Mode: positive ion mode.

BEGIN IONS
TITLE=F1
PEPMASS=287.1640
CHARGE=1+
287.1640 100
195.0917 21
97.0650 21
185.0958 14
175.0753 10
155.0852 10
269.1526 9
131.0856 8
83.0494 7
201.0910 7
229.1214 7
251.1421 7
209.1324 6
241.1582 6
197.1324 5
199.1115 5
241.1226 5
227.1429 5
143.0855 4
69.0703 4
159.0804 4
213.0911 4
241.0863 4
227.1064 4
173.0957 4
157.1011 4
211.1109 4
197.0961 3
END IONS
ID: Small ions: 157.1011 C12H13+, 155.0852 C12H11+, 143.0855 C11H11+, 131.0856 C10H11+, 97.0650 C6H9O+, 83.0494 C5H7O+, 69.0703 C5H9+. RT = 3.1 min

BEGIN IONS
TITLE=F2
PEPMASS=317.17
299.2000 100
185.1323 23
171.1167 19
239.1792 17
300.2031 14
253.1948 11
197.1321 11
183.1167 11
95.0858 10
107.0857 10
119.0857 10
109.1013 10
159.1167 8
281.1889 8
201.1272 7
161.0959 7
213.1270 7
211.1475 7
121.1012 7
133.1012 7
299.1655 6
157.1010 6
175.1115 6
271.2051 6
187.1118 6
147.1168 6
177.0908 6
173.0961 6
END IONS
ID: Small ions: 171.1167 C13H15+, 159.1167 C12H15+, 157.1010 C12H13+, 147.1168 C11H15+, 119.0857 C9H11+, 109.1013 C8H13+, 107.0857 C8H11+, 95.0858 C7H11+. RT = 3.1 min

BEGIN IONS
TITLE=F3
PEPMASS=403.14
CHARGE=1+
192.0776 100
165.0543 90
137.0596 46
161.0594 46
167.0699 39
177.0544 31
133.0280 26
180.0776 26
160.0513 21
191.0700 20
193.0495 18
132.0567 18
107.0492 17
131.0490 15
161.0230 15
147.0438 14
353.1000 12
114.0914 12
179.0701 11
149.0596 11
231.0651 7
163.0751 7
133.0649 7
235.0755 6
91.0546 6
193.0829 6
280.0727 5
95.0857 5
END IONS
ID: Small ions: 114.0914 C6H12NO+, 107.0492 C7H7O+, 91.0546 C7H7+. RT = 3.1 min

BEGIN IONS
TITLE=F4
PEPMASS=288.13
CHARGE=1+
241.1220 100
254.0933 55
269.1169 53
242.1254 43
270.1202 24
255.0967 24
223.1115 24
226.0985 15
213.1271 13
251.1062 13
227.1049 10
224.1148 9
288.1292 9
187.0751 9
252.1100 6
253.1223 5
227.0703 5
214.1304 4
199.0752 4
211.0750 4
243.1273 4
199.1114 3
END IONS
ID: Reads as calcium adduct ion (CaC12H26NO2S+). Estimated probability 0.56. RT = 3.1 min

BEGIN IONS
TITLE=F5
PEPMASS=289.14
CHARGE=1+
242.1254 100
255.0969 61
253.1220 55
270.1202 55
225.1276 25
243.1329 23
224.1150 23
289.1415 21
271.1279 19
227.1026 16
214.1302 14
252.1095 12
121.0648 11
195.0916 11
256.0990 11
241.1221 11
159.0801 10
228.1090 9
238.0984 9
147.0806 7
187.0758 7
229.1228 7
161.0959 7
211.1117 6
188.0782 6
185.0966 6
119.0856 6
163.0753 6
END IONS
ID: Small ions: 121.0648 C8H9O+, 119.0856 C9H11+. RT = 3.1 min

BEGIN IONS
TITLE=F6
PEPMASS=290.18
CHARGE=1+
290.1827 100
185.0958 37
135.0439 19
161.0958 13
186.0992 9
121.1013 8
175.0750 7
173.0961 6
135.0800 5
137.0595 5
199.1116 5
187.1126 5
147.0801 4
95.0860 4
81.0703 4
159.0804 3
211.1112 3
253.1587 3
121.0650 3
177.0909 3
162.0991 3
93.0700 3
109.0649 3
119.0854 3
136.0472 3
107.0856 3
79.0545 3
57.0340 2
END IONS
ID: Small ions: 95.0860 C7H11+, 81.0703 C6H9+, 79.0545 C6H7+, 57.0340 C3H5O+. RT = 3.2 min

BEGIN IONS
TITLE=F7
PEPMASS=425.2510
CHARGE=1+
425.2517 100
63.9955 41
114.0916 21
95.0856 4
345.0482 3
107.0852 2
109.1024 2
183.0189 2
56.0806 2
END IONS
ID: Small ions: 114.0916 C6H12NO+, 107.0852 C8H11+, 95.0856 C7H11+. RT = 3.2 min

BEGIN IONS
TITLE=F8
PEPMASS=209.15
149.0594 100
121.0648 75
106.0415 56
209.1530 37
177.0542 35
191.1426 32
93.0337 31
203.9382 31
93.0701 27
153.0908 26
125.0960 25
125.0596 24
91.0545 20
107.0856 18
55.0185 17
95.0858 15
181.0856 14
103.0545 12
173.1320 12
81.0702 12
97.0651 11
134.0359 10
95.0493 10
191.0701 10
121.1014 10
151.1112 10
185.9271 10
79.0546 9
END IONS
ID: Unknown. RT = 3.1 min

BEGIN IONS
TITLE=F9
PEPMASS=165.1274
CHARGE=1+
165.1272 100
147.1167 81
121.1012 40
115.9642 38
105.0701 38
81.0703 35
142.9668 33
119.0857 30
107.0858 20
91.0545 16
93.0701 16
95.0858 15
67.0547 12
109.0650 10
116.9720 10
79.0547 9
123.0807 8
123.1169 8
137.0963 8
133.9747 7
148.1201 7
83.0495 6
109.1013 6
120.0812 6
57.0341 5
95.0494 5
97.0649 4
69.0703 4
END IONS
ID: Small ions: 147.1167 C11H15+, 137.0963 C9H13O+, 123.1169 C9H15+, 123.0807 C8H11O+, 120.0812 C8H10N+, 119.0857 C9H11+, 109.1013 C8H13+, 109.0650 C7H9O+, 107.0858 C8H11+, 105.0701 C8H9+, 97.0649 C6H9O+, 95.0858 C7H11+, 95.0494 C6H7O+, 93.0701 C7H9+, 91.0545 C7H7+, 83.0495 C5H7O+, 81.0703 C6H9+, 79.0547 C6H7+, 69.0703 C5H9+, 67.0547 C5H7+, 57.0341 C3H5O+. Commonly read as 91.0545 (benzyl or tropylium), though other structures fit. RT = 3.1 min

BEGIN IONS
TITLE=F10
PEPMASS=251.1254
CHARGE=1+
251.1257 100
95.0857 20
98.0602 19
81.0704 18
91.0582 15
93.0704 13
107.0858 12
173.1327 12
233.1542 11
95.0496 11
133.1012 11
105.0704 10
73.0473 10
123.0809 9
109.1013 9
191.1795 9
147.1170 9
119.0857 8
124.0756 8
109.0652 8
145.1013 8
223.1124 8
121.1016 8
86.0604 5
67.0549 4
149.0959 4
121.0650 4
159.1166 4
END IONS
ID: Small ions: 123.0809 C8H11O+, 109.1013 C8H13+, 109.0652 C7H9O+, 107.0858 C8H11+, 98.0602 C5H8NO+, 95.0857 C7H11+, 95.0496 C6H7O+, 93.0704 C7H9+, 86.0604 C4H8NO+, 81.0704 C6H9+, 67.0549 C5H7+. RT = 3.2 min

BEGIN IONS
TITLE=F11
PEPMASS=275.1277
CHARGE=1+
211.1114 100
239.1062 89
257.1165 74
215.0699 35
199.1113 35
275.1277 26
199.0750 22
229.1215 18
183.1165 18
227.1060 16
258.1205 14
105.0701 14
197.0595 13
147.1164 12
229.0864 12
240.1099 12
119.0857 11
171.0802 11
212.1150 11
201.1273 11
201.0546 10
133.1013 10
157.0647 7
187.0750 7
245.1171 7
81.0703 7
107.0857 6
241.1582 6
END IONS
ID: Small ions: 147.1164 C11H15+, 119.0857 C9H11+, 107.0857 C8H11+, 105.0701 C8H9+, 81.0703 C6H9+. RT = 3.2 min

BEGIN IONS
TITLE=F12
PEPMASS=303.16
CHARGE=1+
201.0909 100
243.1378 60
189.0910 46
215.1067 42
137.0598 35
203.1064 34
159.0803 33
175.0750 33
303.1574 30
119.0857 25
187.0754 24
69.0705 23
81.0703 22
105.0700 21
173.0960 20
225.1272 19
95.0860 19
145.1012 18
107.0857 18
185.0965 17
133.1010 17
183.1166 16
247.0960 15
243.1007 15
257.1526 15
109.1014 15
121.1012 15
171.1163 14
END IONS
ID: Small ions: 145.1012 C11H13+, 119.0857 C9H11+, 109.1014 C8H13+, 107.0857 C8H11+, 105.0700 C8H9+, 95.0860 C7H11+, 81.0703 C6H9+, 69.0705 C5H9+. RT = 3.2 min

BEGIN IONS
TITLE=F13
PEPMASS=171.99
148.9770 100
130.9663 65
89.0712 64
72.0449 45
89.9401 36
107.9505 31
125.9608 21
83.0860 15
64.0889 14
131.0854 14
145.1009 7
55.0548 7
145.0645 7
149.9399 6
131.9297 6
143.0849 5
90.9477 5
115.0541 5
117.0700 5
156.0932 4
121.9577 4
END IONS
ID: Likely inorganic or metal-containing ion. Estimated probability 0.80. RT = 3.1 min

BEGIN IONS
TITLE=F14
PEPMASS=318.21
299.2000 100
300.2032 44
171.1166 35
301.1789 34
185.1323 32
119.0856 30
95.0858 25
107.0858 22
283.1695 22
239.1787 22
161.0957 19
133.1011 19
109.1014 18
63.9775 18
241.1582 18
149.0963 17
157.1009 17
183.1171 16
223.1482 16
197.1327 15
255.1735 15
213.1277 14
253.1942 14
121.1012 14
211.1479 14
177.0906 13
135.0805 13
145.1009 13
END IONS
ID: Small ions: 109.1014 C8H13+, 107.0858 C8H11+, 95.0858 C7H11+. RT = 3.2 min

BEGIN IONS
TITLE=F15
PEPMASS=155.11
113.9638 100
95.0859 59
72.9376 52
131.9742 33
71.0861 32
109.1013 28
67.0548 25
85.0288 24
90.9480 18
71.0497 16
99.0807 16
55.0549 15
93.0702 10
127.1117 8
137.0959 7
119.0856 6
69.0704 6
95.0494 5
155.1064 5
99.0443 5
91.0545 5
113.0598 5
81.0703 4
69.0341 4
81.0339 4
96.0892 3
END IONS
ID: Unknown. RT = 3.2 min

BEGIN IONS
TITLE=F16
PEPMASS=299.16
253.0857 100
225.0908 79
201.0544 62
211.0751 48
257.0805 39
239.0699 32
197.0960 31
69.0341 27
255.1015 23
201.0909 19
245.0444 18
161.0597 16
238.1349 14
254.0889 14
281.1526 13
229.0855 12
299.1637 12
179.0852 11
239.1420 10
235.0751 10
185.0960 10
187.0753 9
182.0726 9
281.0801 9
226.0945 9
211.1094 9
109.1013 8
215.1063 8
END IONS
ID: Small ions: 109.1013 C8H13+, 69.0341 C4H5O+. RT = 3.1 min

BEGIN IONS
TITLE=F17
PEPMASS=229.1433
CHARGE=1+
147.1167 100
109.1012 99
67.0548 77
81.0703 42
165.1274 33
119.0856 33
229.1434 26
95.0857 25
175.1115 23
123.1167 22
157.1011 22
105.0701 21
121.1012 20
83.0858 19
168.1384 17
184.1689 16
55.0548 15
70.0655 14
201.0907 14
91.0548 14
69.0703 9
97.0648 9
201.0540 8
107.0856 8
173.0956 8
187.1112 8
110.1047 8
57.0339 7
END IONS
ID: Small ions: 168.1384 C10H18NO+, 165.1274 C11H17O+, 123.1167 C9H15+, 109.1012 C8H13+, 107.0856 C8H11+, 97.0648 C6H9O+, 95.0857 C7H11+, 83.0858 C6H11+, 81.0703 C6H9+, 70.0655 C4H8N+, 69.0703 C5H9+, 67.0548 C5H7+, 57.0339 C3H5O+, 55.0548 C4H7+. RT = 3.2 min

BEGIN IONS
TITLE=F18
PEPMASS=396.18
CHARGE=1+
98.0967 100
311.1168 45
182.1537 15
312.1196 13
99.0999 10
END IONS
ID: [M+H]+ of C18H26N4O4S; best candidate, uncertain: CC(C)CC(=O)N1CCCC(COc2cccc3c2C(N)=NS(=O)(=O)N3)C1. The selected precursor is its M+1 isotope peak. Estimated probability 0.58. RT = 3.2 min

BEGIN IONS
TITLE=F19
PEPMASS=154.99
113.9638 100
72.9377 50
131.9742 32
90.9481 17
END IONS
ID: Likely inorganic or metal-containing ion. Estimated probability 0.80. RT = 3.2 min

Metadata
Organism: Euphorbiaceae
MS platform: Q-Exactive Plus
Preparation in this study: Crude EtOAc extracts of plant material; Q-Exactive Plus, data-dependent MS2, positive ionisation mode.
Study design: A collection of crude ethyl acetate extracts from New Caledonian Euphorbiaceae plant species, profiled by untargeted LC-MS/MS for natural product discovery and molecular networking. Each run is a different plant sample, so there is no designed comparison between conditions.
Setting: New Caledonia
Material: plant crude extract
Extract: ethyl acetate
Method: Q-Exactive Plus, ddMS2, positive mode
Data set: New Caledonian Euphorbiaceae part1
Tags: euphorbiaceae, new-caledonia
